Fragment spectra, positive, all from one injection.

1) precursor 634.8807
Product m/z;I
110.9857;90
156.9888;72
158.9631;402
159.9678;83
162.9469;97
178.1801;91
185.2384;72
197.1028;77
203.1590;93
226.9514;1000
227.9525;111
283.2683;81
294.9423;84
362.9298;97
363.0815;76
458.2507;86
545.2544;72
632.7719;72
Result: Likely inorganic or metal-containing ion. A better scan would help confirm this. It comes off at 13.8 min.

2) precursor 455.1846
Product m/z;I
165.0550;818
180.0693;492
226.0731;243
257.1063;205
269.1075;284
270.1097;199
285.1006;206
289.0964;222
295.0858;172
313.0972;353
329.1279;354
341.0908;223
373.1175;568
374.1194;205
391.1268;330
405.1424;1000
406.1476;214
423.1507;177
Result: Likely calcium adduct ion: CaC14H36N2O10Na+. It comes off at 6.2 min.

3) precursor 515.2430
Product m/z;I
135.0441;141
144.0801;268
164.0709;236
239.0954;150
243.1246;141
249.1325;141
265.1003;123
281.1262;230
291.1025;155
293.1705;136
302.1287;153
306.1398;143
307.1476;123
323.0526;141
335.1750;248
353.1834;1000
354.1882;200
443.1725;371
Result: Likely formula C27H34N2O8 ([M+H]+, ion C27H35N2O8+). A better scan would help confirm this. It comes off at 6.3 min.

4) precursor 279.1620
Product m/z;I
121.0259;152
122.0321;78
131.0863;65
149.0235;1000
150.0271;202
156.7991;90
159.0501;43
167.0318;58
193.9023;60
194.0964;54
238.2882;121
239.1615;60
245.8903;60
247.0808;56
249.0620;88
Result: Likely formula C16H22O4 ([M+H]+, ion C16H23O4+). Likely class: Benzene and substituted derivatives. A better scan would help confirm this. It comes off at 9.6 min.
Ranked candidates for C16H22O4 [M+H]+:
- Dibutyl phthalate, CCCCOC(=O)c1ccccc1C(=O)OCCCC: 0.30
- Diisobutyl phthalate, CC(C)COC(=O)c1ccccc1C(=O)OCC(C)C: 0.07
- MEHP, CCCCC(CC)COC(=O)c1ccccc1C(=O)O: 0.03
- other: 0.60

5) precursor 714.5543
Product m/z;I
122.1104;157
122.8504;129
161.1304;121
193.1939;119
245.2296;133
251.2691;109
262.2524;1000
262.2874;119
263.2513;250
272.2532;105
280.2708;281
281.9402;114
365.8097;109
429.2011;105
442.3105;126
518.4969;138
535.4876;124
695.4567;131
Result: Fragments: 535.4876 C38H63O+, 262.2524 C18H32N+. A weak lead: HexCer 34:2;O3, C40H75NO9, [M+H]+. Much of the strong signal is not assigned to this ion. It comes off at 12.8 min.

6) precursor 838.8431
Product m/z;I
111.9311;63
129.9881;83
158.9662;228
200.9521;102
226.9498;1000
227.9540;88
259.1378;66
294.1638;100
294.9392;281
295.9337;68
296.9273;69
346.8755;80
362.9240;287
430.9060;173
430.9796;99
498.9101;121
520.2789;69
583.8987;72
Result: Likely salt cluster ion: C12H12O24Na13+. A better scan would help confirm this. It comes off at 13.5 min.

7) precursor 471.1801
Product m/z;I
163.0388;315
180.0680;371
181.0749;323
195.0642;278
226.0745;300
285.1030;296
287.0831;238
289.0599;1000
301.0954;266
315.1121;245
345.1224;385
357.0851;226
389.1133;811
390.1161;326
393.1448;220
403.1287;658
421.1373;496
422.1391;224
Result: Likely metal adduct ion. It comes off at 5.8 min.

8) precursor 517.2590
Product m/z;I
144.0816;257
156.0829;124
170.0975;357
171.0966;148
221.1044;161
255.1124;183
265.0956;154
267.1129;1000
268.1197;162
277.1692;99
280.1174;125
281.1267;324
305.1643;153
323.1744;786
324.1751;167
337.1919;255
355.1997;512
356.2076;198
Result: Precursor loses C6H12O6 to 337.1919. Likely formula C27H36N2O8 ([M+H]+, ion C27H37N2O8+). It comes off at 7.2 min.

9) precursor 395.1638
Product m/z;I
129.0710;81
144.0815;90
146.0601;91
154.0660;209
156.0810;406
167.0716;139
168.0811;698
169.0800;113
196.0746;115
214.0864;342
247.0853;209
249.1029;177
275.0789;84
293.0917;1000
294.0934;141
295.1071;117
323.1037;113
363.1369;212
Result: Likely calcium adduct ion: CaC15H32N2O5Cl+. It comes off at 7.2 min.

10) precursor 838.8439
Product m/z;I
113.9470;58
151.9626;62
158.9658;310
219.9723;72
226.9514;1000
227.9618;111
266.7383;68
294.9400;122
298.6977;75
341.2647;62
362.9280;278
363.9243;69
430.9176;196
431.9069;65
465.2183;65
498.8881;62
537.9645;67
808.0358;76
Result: Likely salt cluster ion: C12H8O20F6Na11+. A better scan would help confirm this. It comes off at 13.0 min.

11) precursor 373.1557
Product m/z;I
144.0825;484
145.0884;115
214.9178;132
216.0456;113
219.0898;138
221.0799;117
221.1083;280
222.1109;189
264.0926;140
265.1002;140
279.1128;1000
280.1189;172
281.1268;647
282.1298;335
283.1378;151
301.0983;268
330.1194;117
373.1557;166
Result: Ion formula probably C21H22N2NaO3+. Another ion of the same compound would help confirm this. It comes off at 8.1 min.

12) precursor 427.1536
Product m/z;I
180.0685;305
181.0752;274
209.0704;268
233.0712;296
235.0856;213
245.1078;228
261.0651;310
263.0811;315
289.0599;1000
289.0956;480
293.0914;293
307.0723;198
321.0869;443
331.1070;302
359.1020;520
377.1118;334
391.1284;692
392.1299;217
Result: Likely metal adduct ion. It comes off at 6.2 min.

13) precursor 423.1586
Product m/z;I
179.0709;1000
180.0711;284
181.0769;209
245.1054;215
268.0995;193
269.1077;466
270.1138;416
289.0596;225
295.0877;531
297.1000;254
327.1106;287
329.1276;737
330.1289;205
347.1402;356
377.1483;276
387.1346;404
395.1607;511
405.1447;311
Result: Precursor loses H2O to 405.1447, CO to 395.1607, 2 H2O to 387.1346. Main product ions: 395.1607 C22H23N2O5+, 387.1346 C23H19N2O4+, 329.1276 C21H17N2O2+, 295.0877 C20H11N2O+, 269.1077 C19H13N2+, 179.0709 C10H11O3+. Ion formula probably C23H23N2O6+. It comes off at 5.6 min.

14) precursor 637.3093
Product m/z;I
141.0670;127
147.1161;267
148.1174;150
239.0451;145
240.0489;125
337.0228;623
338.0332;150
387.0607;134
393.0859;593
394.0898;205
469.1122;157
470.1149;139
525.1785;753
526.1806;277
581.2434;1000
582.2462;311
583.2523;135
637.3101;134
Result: Precursor loses C4H8 to 581.2434. Fragment formulas: 581.2434 C29H43O8P2+, 525.1785 C25H35O8P2+. Ion formula probably C33H51O8P2+. It comes off at 11.2 min.
Ranked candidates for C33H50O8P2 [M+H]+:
- CC(C)(C)c1ccc(OP2(=O)OCC3(CO2)COP(=O)(Oc2ccc(C(C)(C)C)cc2C(C)(C)C)OC3)c(C(C)(C)C)c1: 0.47
- other: 0.53

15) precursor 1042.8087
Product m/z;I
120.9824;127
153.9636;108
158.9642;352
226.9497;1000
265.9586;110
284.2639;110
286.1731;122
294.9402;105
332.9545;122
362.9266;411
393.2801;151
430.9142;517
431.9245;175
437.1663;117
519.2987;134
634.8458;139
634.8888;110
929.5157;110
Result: Ion formula probably C64H109NNaO8+. Another ion of the same compound would help confirm this. Much of the strong signal is not assigned to this ion. It comes off at 13.5 min.

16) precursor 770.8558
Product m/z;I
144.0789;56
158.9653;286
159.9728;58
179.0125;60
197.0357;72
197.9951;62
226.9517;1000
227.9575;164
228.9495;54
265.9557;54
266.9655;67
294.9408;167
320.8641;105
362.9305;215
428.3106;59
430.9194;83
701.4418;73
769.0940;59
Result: Likely salt cluster ion: C11H7O18F6Na10+. It comes off at 13.7 min.

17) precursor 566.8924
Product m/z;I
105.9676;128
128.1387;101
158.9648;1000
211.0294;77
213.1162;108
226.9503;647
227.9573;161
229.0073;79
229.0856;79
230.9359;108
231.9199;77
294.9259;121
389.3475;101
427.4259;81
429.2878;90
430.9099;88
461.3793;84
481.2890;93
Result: Likely salt cluster ion: C8O8F12Na5+. A better scan would help confirm this. It comes off at 13.8 min.

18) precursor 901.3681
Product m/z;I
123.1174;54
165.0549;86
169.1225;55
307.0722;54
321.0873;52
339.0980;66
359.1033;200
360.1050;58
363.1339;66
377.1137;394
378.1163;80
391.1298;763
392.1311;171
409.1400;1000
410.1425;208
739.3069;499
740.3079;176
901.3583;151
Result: Main product ions: 739.3069 C38H47N2O13+, 409.1400 C22H21N2O6+, 391.1298 C22H19N2O5+. Ion formula probably C44H57N2O18+. It comes off at 6.0 min.

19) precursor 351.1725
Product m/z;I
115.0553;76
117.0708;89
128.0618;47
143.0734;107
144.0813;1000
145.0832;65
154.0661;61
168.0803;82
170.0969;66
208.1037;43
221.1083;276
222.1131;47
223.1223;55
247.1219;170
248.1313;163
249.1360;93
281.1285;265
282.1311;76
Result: Likely formula C21H22N2O3 ([M+H]+, ion C21H23N2O3+). It comes off at 8.0 min.

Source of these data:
Source: Psychotria acuminata
Instrument: impact
Preparation in this study: Plant extracts analysed at 10x, 20x or 100x dilution by LC-MS/MS on a Bruker impact QTOF.
Run details: dose: 10x dilution; material: plant extract
Title: Psychotria Plant Extracts
Tags: Psychotria, Plant
Accession: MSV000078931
